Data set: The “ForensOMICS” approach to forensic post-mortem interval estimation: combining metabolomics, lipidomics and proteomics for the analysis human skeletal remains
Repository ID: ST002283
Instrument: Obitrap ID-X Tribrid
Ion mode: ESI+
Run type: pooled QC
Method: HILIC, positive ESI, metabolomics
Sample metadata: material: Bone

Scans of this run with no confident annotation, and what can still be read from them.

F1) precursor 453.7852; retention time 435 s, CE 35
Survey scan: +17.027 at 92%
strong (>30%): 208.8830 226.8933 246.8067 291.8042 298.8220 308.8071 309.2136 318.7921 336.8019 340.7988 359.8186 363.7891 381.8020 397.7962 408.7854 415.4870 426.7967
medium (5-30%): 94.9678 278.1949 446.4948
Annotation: Reads as inorganic or metal-containing ion.

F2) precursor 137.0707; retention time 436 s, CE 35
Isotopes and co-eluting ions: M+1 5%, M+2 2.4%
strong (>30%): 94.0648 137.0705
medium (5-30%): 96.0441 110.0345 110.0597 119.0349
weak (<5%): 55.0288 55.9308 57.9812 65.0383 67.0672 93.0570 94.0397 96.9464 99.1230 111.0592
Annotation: [M]+ of C7H9N2O, probably 1-Methylnicotinamide, C[n+]1cccc(C(N)=O)c1.
Peaks:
55.0288 = C2H3N2+ (loss of C5H6O)
65.0383 = C5H5+ (loss of C2H4N2O)
93.0570 = C6H7N+•
94.0648 = C6H8N+ (loss of HNCO)
96.0441 = C5H6NO+ (loss of C2H3N)
110.0597 = C6H8NO+ (loss of HCN)
137.0705 = C7H9N2O+ (precursor)
Possible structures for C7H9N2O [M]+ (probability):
0.84 1-Methylnicotinamide, C[n+]1cccc(C(N)=O)c1
0.16 something else

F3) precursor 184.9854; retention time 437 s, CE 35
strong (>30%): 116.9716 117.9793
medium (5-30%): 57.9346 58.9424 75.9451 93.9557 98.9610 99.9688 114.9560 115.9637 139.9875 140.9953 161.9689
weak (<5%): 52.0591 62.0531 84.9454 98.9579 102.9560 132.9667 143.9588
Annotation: Reads as inorganic or metal-containing ion.

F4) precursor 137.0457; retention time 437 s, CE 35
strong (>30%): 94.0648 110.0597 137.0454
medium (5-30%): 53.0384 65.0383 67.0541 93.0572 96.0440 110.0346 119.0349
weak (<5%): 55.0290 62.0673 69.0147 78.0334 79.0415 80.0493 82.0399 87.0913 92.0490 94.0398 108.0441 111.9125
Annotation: C5H5N4O+; most likely C5H4N4O as [M+H]+. No structure assigned. The spectrum may be mixed.

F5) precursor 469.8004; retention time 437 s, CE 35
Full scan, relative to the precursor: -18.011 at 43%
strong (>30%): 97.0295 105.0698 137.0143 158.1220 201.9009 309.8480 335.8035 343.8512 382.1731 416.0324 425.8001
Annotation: Reads as inorganic or metal-containing ion. A better scan would help confirm this.

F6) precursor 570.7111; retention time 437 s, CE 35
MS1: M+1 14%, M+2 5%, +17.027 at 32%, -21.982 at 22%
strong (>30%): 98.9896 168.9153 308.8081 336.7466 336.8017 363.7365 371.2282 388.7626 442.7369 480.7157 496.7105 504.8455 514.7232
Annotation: Reads as inorganic or metal-containing ion.

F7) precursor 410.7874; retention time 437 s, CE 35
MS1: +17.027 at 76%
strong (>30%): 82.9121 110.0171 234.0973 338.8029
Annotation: Reads as inorganic or metal-containing ion. A better scan would help confirm this.

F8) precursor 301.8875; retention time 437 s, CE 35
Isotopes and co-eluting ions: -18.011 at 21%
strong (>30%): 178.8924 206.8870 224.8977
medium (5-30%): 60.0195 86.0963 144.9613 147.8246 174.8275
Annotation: Reads as inorganic or metal-containing ion.

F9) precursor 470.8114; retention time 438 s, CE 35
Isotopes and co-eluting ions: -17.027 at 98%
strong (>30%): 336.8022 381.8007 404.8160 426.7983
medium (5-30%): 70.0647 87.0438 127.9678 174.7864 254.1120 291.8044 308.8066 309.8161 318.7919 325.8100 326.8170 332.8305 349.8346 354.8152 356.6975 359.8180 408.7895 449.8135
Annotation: Reads as inorganic or metal-containing ion.

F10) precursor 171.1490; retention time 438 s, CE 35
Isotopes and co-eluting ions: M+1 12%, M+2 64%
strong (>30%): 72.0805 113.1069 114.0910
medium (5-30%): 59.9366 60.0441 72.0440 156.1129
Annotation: C9H19N2O+; most likely C9H18N2O as [M+H]+. No structure assigned.
Peaks:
60.0441 = C2H6NO+
72.0440 = C3H6NO+ (loss of C6H13N)
72.0805 = C4H10N+ (loss of C5H9NO)
113.1069 = C6H13N2+ (loss of C3H6O)
114.0910 = C6H12NO+ (loss of C3H7N)
Possible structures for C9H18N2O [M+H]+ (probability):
0.09 N-[4-(prop-2-enylamino)butyl]acetamide, C=CCNCCCCNC(C)=O
0.05 N-[4-(prop-1-en-2-ylamino)butyl]acetamide, C=C(C)NCCCCNC(C)=O
0.86 something else

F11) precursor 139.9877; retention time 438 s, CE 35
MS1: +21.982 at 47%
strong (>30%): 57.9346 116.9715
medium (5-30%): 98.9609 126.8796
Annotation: Reads as inorganic or metal-containing ion.

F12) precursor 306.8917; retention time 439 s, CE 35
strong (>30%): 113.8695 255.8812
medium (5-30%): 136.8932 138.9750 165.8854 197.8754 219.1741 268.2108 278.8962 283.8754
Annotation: Reads as inorganic or metal-containing ion.

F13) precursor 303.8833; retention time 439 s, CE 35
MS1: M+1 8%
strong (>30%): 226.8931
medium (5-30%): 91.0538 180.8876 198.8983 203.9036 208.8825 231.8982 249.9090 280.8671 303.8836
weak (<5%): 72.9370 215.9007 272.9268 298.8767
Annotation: Reads as inorganic or metal-containing ion.

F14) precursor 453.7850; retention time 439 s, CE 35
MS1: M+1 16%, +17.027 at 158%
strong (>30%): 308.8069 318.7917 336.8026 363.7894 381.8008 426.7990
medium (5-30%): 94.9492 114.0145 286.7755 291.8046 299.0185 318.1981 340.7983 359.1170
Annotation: Reads as inorganic or metal-containing ion.

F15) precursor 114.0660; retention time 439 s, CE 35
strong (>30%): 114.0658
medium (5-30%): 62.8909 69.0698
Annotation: Composition C4H8N3O+; not identified further. A better scan would help confirm this.

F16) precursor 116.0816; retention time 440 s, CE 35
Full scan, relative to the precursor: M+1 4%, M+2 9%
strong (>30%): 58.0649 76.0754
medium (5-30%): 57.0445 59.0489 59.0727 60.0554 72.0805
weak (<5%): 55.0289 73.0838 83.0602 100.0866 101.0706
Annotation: Composition C4H10N3O+; not identified further. A better scan would help confirm this.
Peaks:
57.0445 = C2H5N2+ (loss of C2H5NO)
58.0649 = C3H8N+ (loss of CH2N2O)
59.0489 = C3H7O+ (loss of CH3N3)
76.0754 = C3H10NO+ (loss of CN2)
Possible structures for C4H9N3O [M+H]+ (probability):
0.31 2-amino-1,4,5,6-tetrahydropyrimidin-6-ol, NC1=NCCC(O)N1
0.03 2-(3-oxopropyl)guanidine, NC(N)=NCCC=O
0.66 something else

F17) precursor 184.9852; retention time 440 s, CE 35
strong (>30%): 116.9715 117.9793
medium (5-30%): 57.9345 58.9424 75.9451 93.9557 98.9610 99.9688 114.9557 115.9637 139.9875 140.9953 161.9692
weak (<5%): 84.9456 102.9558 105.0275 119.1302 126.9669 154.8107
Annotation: Reads as inorganic or metal-containing ion.

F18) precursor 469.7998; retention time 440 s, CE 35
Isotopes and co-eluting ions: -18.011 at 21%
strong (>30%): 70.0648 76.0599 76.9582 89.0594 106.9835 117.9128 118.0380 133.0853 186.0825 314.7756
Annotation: Reads as inorganic or metal-containing ion. A better scan would help confirm this.

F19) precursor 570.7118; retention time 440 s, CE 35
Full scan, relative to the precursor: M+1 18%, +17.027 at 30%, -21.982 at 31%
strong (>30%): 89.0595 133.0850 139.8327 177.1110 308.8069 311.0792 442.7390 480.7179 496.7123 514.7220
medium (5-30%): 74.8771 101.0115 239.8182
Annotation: Reads as inorganic or metal-containing ion.

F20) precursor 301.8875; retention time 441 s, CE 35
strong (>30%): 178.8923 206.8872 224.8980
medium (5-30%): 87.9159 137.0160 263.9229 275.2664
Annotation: Reads as inorganic or metal-containing ion.

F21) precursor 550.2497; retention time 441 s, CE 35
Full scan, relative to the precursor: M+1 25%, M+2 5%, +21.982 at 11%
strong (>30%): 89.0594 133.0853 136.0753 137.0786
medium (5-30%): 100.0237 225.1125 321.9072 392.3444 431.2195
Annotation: C25H36N5O9+; most likely C25H35N5O9 as [M+H]+. No structure assigned. Likely class: Polypeptides. A better scan would help confirm this.
Peaks:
89.0594 = C4H9O2+
133.0853 = C6H13O3+
136.0753 = C8H10NO+
225.1125 = C13H13N4+

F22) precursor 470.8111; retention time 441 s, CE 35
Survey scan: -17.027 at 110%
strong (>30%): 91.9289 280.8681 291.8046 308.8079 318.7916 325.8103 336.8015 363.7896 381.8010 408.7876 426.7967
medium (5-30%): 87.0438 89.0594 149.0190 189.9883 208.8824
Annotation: Reads as inorganic or metal-containing ion.
